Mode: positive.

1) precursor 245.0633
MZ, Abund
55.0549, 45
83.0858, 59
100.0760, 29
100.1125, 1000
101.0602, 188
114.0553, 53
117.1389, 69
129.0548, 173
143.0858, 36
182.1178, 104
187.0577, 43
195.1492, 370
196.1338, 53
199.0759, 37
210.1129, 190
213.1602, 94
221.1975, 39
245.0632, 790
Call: Low-mass fragments fit 129.0548 C6H9O3+, 114.0553 C5H8NO2+, 101.0602 C5H9O2+. Retention 90 s.

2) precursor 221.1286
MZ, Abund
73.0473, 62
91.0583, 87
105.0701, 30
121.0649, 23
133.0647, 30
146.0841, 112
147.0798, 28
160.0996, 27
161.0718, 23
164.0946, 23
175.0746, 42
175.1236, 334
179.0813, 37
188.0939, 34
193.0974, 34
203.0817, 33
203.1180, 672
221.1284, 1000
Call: Likely formula C12H16N2O2 ([M+H]+, ion C12H17N2O2+). Retention 92 s.
Peak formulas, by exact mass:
- m/z 105.0701 C8H9+
- m/z 133.0647 C9H9O+ (loss of C3H8N2O)
- m/z 146.0841 C9H10N2+•
- m/z 175.1236 C11H15N2+ (loss of CH2O2)
- m/z 179.0813 C9H11N2O2+ (loss of C3H6)
- m/z 193.0974 C10H13N2O2+ (loss of C2H4)
- m/z 203.1180 C12H15N2O+ (loss of H2O)
- m/z 221.1284 precursor

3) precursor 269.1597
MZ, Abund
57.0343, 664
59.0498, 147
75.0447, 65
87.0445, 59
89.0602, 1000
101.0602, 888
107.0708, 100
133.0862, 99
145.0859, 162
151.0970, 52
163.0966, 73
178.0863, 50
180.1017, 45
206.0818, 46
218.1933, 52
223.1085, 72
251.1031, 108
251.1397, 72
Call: Low-mass fragments fit 151.0970 C6H15O4+, 133.0862 C6H13O3+, 107.0708 C4H11O3+, 89.0602 C4H9O2+, 75.0447 C3H7O2+, 59.0498 C3H7O+. Possible markers: 89.0602 (polyethylene glycol unit). Retention 90 s.

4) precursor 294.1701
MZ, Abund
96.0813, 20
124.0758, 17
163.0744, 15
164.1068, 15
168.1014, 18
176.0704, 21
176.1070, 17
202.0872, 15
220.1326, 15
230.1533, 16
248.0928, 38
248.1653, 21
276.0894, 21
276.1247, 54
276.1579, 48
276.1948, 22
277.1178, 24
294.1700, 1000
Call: Ion formula probably C16H24NO4+. Retention 91 s.

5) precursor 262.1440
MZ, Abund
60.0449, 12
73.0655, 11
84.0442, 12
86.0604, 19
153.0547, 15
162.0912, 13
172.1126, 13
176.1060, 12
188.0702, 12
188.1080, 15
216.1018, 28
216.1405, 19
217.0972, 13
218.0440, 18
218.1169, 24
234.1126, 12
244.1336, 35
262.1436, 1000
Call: Likely formula C15H19NO3 ([M+H]+, ion C15H20NO3+). Retention 90 s.
Possible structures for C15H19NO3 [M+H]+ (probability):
- 0.14 CC1=C2C3OC(=O)C(C)C3CCC2(C)C=CC1=NO
- 0.04 Cc1c(N)c(O)c(C)c2c1CCC1C(C)C(=O)OC21
- 0.82 other
Peak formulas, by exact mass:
- m/z 60.0449 C2H6NO+
- m/z 73.0655 C4H9O+
- m/z 84.0442 C4H6NO+
- m/z 86.0604 C4H8NO+
- m/z 153.0547 C8H9O3+
- m/z 162.0912 C10H12NO+
- m/z 172.1126 C12H14N+ (loss of C3H6O3)
- m/z 188.1080 C12H14NO+ (loss of C3H6O2)
- m/z 216.1018 C13H14NO2+ (loss of C2H6O)
- m/z 234.1126 C13H16NO3+ (loss of C2H4)
- m/z 244.1336 C15H18NO2+ (loss of H2O)
- m/z 262.1436 precursor

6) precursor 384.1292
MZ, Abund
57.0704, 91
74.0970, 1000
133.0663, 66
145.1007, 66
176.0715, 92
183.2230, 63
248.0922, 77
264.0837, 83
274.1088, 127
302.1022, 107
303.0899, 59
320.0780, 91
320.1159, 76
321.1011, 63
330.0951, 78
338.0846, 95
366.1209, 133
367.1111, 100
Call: Likely formula C17H21NO9 ([M+H]+, ion C17H22NO9+). A better scan would help confirm this. Retention 92 s.
Peak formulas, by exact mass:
- m/z 57.0704 C4H9+
- m/z 74.0970 C4H12N+
- m/z 145.1007 C11H13+
- m/z 176.0715 C10H10NO2+
- m/z 248.0922 C13H14NO4+
- m/z 274.1088 C15H16NO4+
- m/z 320.0780 C15H14NO7+ (loss of C2H8O2)

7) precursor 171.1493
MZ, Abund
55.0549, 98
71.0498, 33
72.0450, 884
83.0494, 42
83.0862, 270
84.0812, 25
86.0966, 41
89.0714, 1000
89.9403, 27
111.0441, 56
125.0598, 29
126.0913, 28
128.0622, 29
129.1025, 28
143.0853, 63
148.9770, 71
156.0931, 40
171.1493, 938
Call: Likely formula C9H18N2O ([M+H]+, ion C9H19N2O+). Retention 92 s.
Possible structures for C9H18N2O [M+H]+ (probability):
- 0.14 3-Cyclohexyl-1,1-dimethylurea, CN(C)C(=O)NC1CCCCC1
- 0.86 other
Peak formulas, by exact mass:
- m/z 55.0549 C4H7+
- m/z 72.0450 C3H6NO+ (loss of C6H13N)
- m/z 83.0494 C5H7O+ (loss of C4H12N2)
- m/z 83.0862 C6H11+ (loss of C3H8N2O)
- m/z 86.0966 C5H12N+ (loss of C4H7NO)
- m/z 89.0714 C3H9N2O+ (loss of C6H10)
- m/z 171.1493 precursor

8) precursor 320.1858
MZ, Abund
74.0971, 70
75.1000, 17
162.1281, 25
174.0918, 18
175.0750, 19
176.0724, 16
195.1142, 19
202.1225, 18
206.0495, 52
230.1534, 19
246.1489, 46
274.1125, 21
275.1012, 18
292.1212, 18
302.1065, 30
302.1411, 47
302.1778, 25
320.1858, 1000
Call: Ion formula probably C18H26NO4+. Retention 92 s.

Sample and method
Source given for the study: environmental samples
Mass spectrometer: Q Exactive HF
Preparation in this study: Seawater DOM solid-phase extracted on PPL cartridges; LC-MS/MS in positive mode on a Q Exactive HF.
Method: LC-MS/MS positive mode, Q Exactive HF
Extract: PPL solid-phase extraction
Setting: incubation experiment E3
Material: seawater dissolved organic matter
Project: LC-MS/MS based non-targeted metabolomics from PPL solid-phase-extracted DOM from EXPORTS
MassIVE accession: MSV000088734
